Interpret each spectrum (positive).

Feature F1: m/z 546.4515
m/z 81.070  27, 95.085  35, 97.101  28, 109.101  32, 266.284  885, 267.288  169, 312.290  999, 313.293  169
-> Formula candidates: C34H60NO4+ 0.81. Assuming C34H60NO4+: fragments: 312.290 C19H38NO2+, 266.284 C18H36N+. Retention 11.2 min.

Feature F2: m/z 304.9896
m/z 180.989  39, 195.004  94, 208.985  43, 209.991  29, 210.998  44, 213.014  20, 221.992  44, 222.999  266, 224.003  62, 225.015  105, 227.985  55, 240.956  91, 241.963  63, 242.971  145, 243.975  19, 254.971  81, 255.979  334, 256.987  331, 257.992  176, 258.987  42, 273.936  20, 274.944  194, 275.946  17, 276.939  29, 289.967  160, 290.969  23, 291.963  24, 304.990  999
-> Likely inorganic or metal-containing ion. Retention 6.5 min.

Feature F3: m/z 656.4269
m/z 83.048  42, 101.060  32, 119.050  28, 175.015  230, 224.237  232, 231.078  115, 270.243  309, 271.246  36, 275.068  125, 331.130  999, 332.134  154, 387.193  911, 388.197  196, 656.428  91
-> Formula candidates: C35H63NO8P+ 0.59. The first would be C35H62NO8P as [M+H]+. Assuming C35H63NO8P+: assigned ions: 387.193 C19H32O6P+, 331.130 C15H24O6P+, 275.068 C11H16O6P+, 270.243 C16H32NO2+, 231.078 C10H16O4P+, 224.237 C15H30N+, 175.015 C6H8O4P+, 83.048 C5H7O+. Retention 9.5 min.

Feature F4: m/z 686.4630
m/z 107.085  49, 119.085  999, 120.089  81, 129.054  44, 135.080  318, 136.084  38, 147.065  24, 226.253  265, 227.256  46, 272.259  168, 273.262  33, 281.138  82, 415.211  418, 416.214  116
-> Small ions: 135.080 C9H11O+, 119.085 C9H11+. Retention 10.1 min.

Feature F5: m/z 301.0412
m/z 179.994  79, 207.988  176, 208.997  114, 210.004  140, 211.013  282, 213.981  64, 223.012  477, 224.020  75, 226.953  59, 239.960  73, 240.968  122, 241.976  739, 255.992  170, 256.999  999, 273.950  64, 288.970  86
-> Likely iron adduct ion: FeC8H21O6S+. Retention 10.4 min.

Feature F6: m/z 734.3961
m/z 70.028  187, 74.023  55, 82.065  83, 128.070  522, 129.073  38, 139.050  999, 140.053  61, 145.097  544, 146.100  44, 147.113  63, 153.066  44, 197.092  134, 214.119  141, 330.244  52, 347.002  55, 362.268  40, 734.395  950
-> Small ions: 147.113 C6H15N2O2+, 145.097 C6H13N2O2+, 139.050 C6H7N2O2+, 128.070 C6H10NO2+, 82.065 C5H8N+, 70.028 C3H4NO+. Retention 8.7 min.

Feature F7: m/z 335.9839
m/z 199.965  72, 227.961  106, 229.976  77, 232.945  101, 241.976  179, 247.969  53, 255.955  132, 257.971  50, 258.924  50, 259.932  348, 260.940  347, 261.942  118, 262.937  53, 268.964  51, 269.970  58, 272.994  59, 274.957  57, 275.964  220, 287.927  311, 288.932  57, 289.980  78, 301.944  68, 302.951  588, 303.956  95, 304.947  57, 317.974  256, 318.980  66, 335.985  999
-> Likely inorganic or metal-containing ion. Retention 6.6 min.

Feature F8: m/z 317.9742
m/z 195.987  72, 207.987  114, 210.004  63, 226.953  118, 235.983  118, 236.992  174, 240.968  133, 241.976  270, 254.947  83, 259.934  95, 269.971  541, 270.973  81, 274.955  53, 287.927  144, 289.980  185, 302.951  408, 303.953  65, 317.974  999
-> Likely inorganic or metal-containing ion. Retention 5.1 min.

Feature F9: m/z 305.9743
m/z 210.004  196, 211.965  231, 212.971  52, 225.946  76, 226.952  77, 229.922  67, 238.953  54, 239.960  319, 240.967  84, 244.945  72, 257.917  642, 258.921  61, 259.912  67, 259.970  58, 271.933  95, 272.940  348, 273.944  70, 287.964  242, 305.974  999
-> Likely inorganic or metal-containing ion. Retention 7.8 min.

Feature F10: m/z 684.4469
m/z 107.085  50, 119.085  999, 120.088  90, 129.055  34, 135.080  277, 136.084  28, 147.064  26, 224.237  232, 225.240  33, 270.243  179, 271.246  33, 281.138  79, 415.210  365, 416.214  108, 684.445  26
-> Small ions: 135.080 C9H11O+, 119.085 C9H11+, 107.085 C8H11+. Retention 9.2 min.

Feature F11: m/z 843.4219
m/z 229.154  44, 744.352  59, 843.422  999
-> C38H60N8NaO12+; most likely C38H60N8O12 as [M+Na]+. No structure assigned. This ion alone may not settle the call. Retention 5.3 min.
Annotated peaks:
  843.422 = C38H60N8NaO12+ precursor
  744.352 = C33H51N7NaO11+
  229.154 = C11H21N2O3+

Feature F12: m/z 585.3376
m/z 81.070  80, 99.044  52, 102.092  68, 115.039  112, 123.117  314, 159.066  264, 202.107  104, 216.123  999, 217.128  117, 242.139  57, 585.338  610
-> Ion formula probably C29H49N2O10+. Retention 8.7 min.
Annotated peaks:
  585.338 = C29H49N2O10+ precursor
  242.139 = C12H20NO4+
  216.123 = C10H18NO4+
  202.107 = C9H16NO4+
  159.066 = C7H11O4+
  123.117 = C9H15+
  115.039 = C5H7O3+
  102.092 = C5H12NO+
  99.044 = C5H7O2+
  81.070 = C6H9+

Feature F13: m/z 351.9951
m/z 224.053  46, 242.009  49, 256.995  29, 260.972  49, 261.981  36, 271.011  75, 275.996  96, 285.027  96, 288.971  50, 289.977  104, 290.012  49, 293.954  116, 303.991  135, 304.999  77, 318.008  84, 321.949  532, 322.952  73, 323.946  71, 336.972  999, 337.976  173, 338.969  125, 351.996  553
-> Likely inorganic or metal-containing ion. Retention 12.0 min.

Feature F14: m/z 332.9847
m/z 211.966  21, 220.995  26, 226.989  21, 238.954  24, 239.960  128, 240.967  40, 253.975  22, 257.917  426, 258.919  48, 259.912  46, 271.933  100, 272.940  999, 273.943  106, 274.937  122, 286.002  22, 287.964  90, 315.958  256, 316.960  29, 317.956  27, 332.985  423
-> Likely inorganic or metal-containing ion. Retention 8.2 min.

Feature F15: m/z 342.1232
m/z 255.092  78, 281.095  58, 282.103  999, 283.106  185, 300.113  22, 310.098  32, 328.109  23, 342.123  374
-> Tentatively COC(=O)c1cc2c([nH]c3ccccc32)c(-c2c[nH]c3ccccc23)n1 or a related isomer (C21H15N3O2, [M+H]+). Retention 8.0 min.
Annotated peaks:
  342.123 = C21H16N3O2+ precursor
  282.103 = C19H12N3+
  255.092 = C18H11N2+
Structure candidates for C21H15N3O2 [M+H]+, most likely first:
  COC(=O)c1cc2c([nH]c3ccccc32)c(-c2c[nH]c3ccccc23)n1: 0.27
  COC(=O)c1cc2c([nH]c3ccccc32)c(-c2cc3ccccc3[nH]2)n1: 0.17
  something else: 0.56

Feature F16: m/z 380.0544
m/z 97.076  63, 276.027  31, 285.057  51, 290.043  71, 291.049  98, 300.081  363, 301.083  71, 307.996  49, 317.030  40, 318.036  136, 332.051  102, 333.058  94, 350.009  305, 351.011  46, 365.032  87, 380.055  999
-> Likely iron adduct ion: FeC16H20O7+. Retention 6.5 min.

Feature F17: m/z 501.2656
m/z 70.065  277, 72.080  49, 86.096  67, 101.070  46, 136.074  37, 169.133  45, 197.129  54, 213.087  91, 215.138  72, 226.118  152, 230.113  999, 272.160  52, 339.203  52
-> C21H37N6O8+; most likely C21H36N6O8 as [M+H]+. No structure assigned. Retention 5.2 min.
Annotated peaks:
  272.160 = C12H22N3O4+
  230.113 = C9H16N3O4+
  226.118 = C10H16N3O3+
  215.138 = C10H19N2O3+
  197.129 = C10H17N2O2+
  169.133 = C9H17N2O+
  101.070 = C4H9N2O+
  86.096 = C5H12N+
  72.080 = C4H10N+
  70.065 = C4H8N+

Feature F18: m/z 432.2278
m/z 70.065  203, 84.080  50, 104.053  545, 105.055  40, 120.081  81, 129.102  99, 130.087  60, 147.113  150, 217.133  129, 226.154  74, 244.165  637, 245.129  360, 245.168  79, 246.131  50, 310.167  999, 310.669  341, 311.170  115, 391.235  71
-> Small ions: 147.113 C6H15N2O2+, 129.102 C6H13N2O+, 120.081 C8H10N+, 70.065 C4H8N+. Possible markers: 70.065 (proline immonium). Retention 3.7 min.

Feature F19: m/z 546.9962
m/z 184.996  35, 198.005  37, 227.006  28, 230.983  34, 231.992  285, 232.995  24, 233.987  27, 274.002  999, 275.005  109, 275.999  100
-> Possibly a dimer of the ion at 274.002. Formula candidates: C12H18N2NaO17P2+ 0.10. Retention 6.3 min.

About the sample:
Organism or sample type: Burkholderia
Instrument: impact
Preparation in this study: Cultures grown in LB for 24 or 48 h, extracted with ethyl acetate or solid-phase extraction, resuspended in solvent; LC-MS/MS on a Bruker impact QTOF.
This injection: time: 48 h; strain: Burkholderia cenocepacia J2315; extract: ethyl acetate; medium: LB
Title: Burkholderia trimethoprim LB
MassIVE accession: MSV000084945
